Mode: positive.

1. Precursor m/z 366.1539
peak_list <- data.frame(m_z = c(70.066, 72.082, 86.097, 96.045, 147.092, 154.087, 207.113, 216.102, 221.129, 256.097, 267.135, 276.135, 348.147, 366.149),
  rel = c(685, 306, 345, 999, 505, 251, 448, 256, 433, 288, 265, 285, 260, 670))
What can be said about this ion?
Ion formula probably C18H24NO7+. Another ion of the same compound would help confirm this. tR 474 s.
Assigned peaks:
348.147 = C18H22NO6+ (H2O lost)
256.097 = C15H14NO3+
216.102 = C13H14NO2+
154.087 = C8H12NO2+
96.045 = C5H6NO+
86.097 = C5H12N+
72.082 = C4H10N+
70.066 = C4H8N+

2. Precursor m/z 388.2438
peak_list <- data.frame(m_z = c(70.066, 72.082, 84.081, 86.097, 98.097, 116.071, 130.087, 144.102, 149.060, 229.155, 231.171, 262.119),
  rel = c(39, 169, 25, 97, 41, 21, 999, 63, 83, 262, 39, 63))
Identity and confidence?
Ion C18H34N3O6+, likely [M+H]+ of C18H33N3O6; structure open. tR 475 s.
Assigned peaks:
229.155 = C11H21N2O3+
149.060 = C9H9O2+
144.102 = C7H14NO2+
130.087 = C6H12NO2+
98.097 = C6H12N+
86.097 = C5H12N+
72.082 = C4H10N+

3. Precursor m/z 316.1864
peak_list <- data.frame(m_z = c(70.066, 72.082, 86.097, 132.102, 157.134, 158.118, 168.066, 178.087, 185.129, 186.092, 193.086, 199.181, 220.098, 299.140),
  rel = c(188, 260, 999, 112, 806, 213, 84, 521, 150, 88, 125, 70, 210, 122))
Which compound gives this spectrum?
Ion C14H26N3O5+, likely [M+H]+ of C14H25N3O5; structure open. tR 475 s.
Assigned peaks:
220.098 = C12H14NO3+ (C2H12N2O2 lost)
199.181 = C11H23N2O+
193.086 = C11H13O3+
186.092 = C12H12NO+
185.129 = C9H17N2O2+
168.066 = C8H10NO3+
158.118 = C8H16NO2+
157.134 = C8H17N2O+
132.102 = C6H14NO2+
86.097 = C5H12N+
72.082 = C4H10N+
70.066 = C4H8N+

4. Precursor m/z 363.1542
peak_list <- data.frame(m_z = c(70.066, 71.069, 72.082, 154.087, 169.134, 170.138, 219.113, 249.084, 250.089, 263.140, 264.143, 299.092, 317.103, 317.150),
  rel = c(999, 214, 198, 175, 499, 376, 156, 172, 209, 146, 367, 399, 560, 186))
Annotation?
Neutral losses: CH2O2 to 317.150. Ranked ion formulas (unconfirmed): C18H23N2O6+ (score 0.79, explains 63%). Top candidate: [M+H]+ of C18H22N2O6. Under C18H23N2O6+: assigned ions: 317.150 C17H21N2O4+, 317.103 C17H17O6+, 299.092 C17H15O5+, 263.140 C14H19N2O3+, 219.113 C12H15N2O2+, 169.134 C9H17N2O+, 154.087 C8H12NO2+, 72.082 C4H10N+, 70.066 C4H8N+. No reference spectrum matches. tR 475 s.

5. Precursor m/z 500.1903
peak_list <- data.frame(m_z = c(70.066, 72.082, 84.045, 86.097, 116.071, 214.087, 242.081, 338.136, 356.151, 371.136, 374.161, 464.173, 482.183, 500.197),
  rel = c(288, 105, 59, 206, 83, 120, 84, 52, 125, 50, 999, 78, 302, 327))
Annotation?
Ion formula probably C26H30NO9+. tR 475 s.
Assigned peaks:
500.197 = C26H30NO9+ (precursor)
482.183 = C26H28NO8+ (H2O lost)
464.173 = C26H26NO7+ (2 H2O lost)
374.161 = C20H24NO6+
371.136 = C17H23O9+
356.151 = C20H22NO5+
214.087 = C13H12NO2+
116.071 = C5H10NO2+
86.097 = C5H12N+
84.045 = C4H6NO+
72.082 = C4H10N+
70.066 = C4H8N+

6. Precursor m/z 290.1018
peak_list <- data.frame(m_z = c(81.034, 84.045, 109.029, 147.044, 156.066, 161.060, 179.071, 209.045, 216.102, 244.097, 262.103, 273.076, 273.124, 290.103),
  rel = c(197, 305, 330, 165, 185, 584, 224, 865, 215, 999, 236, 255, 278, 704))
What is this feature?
Ion C15H16NO5+, likely [M+H]+ of C15H15NO5; structure open. tR 475 s.
Assigned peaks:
290.103 = C15H16NO5+ (precursor)
273.076 = C15H13O5+ (NH3 lost)
216.102 = C13H14NO2+ (C2H2O3 lost)
209.045 = C10H9O5+ (C5H7N lost)
179.071 = C10H11O3+
161.060 = C10H9O2+
156.066 = C7H10NO3+
147.044 = C9H7O2+
109.029 = C6H5O2+
84.045 = C4H6NO+
81.034 = C5H5O+

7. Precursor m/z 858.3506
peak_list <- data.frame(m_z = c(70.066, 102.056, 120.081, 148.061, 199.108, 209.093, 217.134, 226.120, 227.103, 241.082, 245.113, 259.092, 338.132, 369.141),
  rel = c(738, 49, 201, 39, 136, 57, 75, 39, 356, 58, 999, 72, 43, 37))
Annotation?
Small ions: 120.081 C8H10N+, 70.066 C4H8N+. No confident formula. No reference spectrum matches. tR 475 s.

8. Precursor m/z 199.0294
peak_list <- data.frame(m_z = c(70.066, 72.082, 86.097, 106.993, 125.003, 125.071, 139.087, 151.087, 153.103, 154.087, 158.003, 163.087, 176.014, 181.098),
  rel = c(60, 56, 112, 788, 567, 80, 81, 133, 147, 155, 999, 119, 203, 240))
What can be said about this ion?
No confident formula. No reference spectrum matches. tR 475 s.

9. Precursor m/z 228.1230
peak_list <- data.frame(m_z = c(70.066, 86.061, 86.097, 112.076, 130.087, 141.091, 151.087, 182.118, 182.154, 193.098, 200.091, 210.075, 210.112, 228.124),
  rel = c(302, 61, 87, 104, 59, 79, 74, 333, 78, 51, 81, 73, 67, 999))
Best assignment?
Ion C11H18NO4+, likely [M+H]+ of C11H17NO4; structure open. tR 475 s.
Assigned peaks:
228.124 = C11H18NO4+ (precursor)
210.112 = C11H16NO3+ (H2O lost)
182.118 = C10H16NO2+ (CH2O2 lost)
141.091 = C8H13O2+ (C3H5NO2 lost)
130.087 = C6H12NO2+ (C5H6O2 lost)
112.076 = C6H10NO+
86.097 = C5H12N+
86.061 = C4H8NO+
70.066 = C4H8N+

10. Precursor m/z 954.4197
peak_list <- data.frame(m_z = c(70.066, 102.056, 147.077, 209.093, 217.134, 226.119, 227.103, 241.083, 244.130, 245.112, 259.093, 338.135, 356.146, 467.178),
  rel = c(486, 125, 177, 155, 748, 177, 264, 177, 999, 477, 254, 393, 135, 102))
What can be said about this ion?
Small ions: 147.077 C5H11N2O3+, 102.056 C4H8NO2+, 70.066 C4H8N+. No confident formula. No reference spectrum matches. tR 475 s.

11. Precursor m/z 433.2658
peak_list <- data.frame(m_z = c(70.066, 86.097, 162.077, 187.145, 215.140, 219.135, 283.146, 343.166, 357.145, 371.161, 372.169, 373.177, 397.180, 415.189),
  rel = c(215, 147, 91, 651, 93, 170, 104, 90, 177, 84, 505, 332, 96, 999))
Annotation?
Ion formula probably C19H37N4O7+. Another ion of the same compound would help confirm this. tR 476 s.

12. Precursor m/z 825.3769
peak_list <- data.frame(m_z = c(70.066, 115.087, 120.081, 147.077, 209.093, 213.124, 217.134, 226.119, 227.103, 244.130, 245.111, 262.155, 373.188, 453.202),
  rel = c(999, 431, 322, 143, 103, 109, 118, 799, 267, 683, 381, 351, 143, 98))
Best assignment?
Small ions: 147.077 C5H11N2O3+, 120.081 C8H10N+, 115.087 C5H11N2O+, 70.066 C4H8N+. No confident formula. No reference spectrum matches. tR 476 s.

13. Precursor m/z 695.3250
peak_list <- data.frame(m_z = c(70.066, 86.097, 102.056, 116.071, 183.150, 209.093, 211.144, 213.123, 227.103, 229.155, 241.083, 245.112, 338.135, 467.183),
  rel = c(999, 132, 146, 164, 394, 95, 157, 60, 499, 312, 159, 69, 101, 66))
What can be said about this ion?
Small ions: 116.071 C5H10NO2+, 102.056 C4H8NO2+, 86.097 C5H12N+, 70.066 C4H8N+. No confident formula. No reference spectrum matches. tR 476 s.

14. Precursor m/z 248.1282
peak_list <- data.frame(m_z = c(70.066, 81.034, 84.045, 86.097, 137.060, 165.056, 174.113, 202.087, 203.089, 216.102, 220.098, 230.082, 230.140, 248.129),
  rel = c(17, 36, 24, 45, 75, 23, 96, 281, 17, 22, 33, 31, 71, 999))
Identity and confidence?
Ion formula probably C14H18NO3+. tR 476 s.
Assigned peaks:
248.129 = C14H18NO3+ (precursor)
220.098 = C12H14NO3+ (C2H4 lost)
202.087 = C12H12NO2+ (C2H6O lost)
165.056 = C9H9O3+ (C5H9N lost)
137.060 = C8H9O2+
86.097 = C5H12N+
84.045 = C4H6NO+
81.034 = C5H5O+
70.066 = C4H8N+

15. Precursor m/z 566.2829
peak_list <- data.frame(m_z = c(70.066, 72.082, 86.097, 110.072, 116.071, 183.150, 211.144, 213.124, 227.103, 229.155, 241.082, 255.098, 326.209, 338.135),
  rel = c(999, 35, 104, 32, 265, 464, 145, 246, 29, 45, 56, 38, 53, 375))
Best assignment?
Small ions: 116.071 C5H10NO2+, 86.097 C5H12N+, 70.066 C4H8N+. No confident formula. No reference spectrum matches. tR 477 s.

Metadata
Source given for the study: cereal vinegar sediment (food)
MS platform: Q Exactive HF-X
Extract: 80% methanol
Method: positive mode, HSS T3, Q Exactive HF-X
Material: cereal vinegar sediment
Data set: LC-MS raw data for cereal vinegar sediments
